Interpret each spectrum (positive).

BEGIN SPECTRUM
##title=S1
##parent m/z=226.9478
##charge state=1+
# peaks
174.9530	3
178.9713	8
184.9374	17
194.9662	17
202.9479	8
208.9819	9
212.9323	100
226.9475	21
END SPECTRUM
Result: Likely inorganic or metal-containing ion. Eluted at 0.7 min.

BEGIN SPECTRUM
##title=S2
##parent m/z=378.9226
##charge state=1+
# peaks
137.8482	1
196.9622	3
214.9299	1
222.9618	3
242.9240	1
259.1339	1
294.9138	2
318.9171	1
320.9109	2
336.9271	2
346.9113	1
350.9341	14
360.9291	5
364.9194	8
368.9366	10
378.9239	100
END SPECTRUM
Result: Likely inorganic or metal-containing ion. Eluted at 0.7 min.

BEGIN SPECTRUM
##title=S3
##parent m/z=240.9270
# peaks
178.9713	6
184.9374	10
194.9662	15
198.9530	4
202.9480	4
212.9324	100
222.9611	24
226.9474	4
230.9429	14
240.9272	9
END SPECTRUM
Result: Likely inorganic or metal-containing ion. Eluted at 0.7 min.

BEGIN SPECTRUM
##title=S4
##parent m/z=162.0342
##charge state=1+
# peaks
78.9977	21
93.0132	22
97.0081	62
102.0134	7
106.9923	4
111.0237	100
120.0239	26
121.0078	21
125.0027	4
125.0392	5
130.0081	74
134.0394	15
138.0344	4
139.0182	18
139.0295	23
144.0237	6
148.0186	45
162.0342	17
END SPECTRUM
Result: Losses from the precursor: CO to 134.0394, CH4O to 130.0081, C2H2O to 120.0239. No confident formula. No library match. Eluted at 0.7 min.

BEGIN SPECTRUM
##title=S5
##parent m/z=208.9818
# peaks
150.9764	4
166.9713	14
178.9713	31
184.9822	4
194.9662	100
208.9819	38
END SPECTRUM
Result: Likely inorganic or metal-containing ion. Eluted at 0.7 min.

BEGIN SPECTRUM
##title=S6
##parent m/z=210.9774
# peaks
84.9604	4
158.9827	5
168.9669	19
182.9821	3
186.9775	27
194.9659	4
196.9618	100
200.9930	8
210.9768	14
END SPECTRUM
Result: Likely inorganic or metal-containing ion. Eluted at 0.7 min.

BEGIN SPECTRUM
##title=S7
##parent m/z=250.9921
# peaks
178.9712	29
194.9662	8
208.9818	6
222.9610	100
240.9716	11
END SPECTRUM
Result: Likely inorganic or metal-containing ion. Eluted at 0.7 min.

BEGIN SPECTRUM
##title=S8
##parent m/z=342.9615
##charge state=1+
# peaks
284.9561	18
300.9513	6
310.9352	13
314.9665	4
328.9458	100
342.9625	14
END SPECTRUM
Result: Likely inorganic or metal-containing ion. Eluted at 0.8 min.

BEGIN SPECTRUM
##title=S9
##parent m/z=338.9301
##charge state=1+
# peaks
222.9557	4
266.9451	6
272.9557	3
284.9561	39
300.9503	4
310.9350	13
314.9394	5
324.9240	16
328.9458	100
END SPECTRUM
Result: Likely inorganic or metal-containing ion. Eluted at 0.8 min.

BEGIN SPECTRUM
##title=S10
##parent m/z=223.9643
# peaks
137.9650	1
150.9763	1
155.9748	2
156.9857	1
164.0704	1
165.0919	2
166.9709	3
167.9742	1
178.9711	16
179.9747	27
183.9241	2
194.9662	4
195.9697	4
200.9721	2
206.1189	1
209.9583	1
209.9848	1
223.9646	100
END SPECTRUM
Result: Likely inorganic or metal-containing ion. Eluted at 0.8 min.

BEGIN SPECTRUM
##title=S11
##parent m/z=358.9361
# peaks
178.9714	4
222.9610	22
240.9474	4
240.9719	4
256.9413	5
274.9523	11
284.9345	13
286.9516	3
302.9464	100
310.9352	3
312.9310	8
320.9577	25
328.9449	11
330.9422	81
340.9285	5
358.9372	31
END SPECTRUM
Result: Likely inorganic or metal-containing ion. Eluted at 0.8 min.

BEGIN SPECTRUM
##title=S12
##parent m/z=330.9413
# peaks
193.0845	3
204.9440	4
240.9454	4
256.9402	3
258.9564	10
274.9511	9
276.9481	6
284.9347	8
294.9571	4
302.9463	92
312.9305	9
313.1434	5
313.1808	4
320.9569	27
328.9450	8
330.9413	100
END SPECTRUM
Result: Likely inorganic or metal-containing ion. Eluted at 0.8 min.

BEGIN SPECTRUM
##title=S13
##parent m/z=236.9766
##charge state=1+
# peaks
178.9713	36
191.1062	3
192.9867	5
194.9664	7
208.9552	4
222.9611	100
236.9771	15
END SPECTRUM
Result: Likely inorganic or metal-containing ion. Eluted at 0.8 min.

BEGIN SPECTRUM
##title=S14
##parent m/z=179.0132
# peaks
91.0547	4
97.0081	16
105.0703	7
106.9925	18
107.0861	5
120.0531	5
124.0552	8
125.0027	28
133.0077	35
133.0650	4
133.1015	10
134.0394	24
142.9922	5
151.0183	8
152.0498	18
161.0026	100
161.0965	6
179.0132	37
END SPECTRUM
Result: Losses from the precursor: H2O to 161.0026, CH2O2 to 133.0077. No confident formula. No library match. Eluted at 0.9 min.

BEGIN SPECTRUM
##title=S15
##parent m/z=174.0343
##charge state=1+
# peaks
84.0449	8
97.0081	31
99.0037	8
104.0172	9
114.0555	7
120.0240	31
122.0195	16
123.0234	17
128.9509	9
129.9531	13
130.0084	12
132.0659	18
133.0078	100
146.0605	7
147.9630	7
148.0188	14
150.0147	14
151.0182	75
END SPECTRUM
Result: Low-mass fragments fit 114.0555 C5H8NO2+, 84.0449 C4H6NO+. No confident formula. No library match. Eluted at 0.9 min.

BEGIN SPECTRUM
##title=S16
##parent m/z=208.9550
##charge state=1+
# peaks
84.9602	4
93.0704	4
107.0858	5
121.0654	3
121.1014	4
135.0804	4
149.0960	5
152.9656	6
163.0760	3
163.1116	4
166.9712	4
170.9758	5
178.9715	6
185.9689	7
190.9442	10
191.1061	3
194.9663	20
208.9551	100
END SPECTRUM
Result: Losses from the precursor: H2O to 190.9442. No confident formula. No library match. Eluted at 0.9 min.

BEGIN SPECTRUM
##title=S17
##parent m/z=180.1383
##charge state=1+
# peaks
91.0548	5 = C7H7+ benzyl/tropylium
93.0704	17 = C7H9+ (loss of C4H9NO)
121.0651	100 = C8H9O+ (*CCc1ccc(O)cc1)
156.9752	3
174.9851	24
180.1384	57 = precursor
END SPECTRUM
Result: [M]+ of C11H18NO, probably Candicine, C[N+](C)(C)CCc1ccc(O)cc1. Class: Benzene and substituted derivatives. Eluted at 0.9 min.
Chance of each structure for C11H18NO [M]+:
0.78 Candicine, C[N+](C)(C)CCc1ccc(O)cc1
0.22 not listed

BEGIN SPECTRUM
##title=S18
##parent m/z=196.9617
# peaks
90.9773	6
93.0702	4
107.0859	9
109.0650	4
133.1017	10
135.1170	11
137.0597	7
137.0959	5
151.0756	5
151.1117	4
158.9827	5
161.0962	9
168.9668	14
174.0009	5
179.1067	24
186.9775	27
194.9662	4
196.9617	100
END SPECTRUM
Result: Losses from the precursor: CO to 168.9668. No confident formula. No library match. Eluted at 1.3 min.

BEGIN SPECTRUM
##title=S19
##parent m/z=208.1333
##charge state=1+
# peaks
84.9603	5
105.0703	4
107.0496	15 = C7H7O+
149.0599	100 = C9H9O2+ (loss of C3H9N)
174.9850	16
184.9695	55
208.1333	66 = precursor
END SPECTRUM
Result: The ion is C12H18NO2+. This scan alone may not settle the call. Eluted at 1.4 min.
Chance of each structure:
0.09 C[N+](C)(C)Cc1ccc(CC(=O)O)cc1 as [M]+ (in silico)
0.04 Phenylalanine betaine, C[N+](C)(C)C(Cc1ccccc1)C(=O)[O-] as [M]+
0.87 not listed

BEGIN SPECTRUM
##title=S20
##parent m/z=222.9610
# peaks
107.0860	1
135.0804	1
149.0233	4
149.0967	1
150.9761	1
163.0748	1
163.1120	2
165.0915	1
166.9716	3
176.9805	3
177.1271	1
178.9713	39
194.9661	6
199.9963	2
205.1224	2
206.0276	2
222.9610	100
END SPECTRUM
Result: Likely inorganic or metal-containing ion. Eluted at 1.6 min.

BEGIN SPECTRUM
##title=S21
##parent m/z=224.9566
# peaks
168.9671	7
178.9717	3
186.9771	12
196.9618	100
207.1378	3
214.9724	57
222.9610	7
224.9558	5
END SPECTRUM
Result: Likely inorganic or metal-containing ion. Eluted at 1.6 min.

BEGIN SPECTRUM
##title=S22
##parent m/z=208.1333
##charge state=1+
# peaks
84.9604	11
121.0648	4 = C8H9O+ (loss of C4H9NO)
143.9967	4
149.0598	100 = C9H9O2+ (*CCOC(=O)c1ccccc1)
174.9849	7
184.9693	26
208.1333	63 = precursor
END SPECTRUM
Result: [M]+ of C12H18NO2, probably Benzoylcholine, C[N+](C)(C)CCOC(=O)c1ccccc1. Class: Benzene and substituted derivatives. Eluted at 2.2 min.
Chance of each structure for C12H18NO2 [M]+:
0.80 Benzoylcholine, C[N+](C)(C)CCOC(=O)c1ccccc1
0.20 not listed

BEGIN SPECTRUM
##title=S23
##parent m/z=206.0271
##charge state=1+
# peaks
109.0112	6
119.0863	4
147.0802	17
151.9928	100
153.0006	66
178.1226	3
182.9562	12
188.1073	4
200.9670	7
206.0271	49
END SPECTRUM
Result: Ranked ion formulas (unconfirmed): C10H8NO2S+ (score 0.94, explains 50%). Assuming C10H8NO2S+: assigned ions: 153.0006 C7H5O2S+, 109.0112 C6H5S+. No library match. Eluted at 2.6 min.

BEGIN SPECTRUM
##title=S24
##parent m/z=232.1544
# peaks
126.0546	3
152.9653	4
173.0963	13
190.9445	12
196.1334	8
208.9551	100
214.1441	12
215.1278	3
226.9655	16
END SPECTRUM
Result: Best ion formula, uncertain: C11H22NO4+. The call may need more than this one scan. Some main peaks are unassigned, so the spectrum may be mixed. Eluted at 4.0 min.

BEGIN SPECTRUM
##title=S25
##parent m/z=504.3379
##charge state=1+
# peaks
87.0446	9 = C4H7O2+
89.0603	100 = C4H9O2+
103.0394	5 = C4H7O3+
133.0861	79 = C6H13O3+
147.0654	3
177.1123	21 = C8H17O4+
283.1738	4
459.2792	26
504.3362	11 = precursor
END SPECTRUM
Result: [M+NH4]+ of C22H46O11; best candidate, uncertain: CCOCCOCCOCCOCCOCCOCCOCCOCCOCCOCCO. Class: Organooxygen compounds. Eluted at 4.1 min.
Chance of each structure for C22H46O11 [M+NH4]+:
0.64 CCOCCOCCOCCOCCOCCOCCOCCOCCOCCOCCO
0.03 OCCOCCOCCOCCOCCCCOCCOCCOCCOCCOCCO
0.33 not listed

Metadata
Mass spectrometer: Q Exactive
Run type: blank
Data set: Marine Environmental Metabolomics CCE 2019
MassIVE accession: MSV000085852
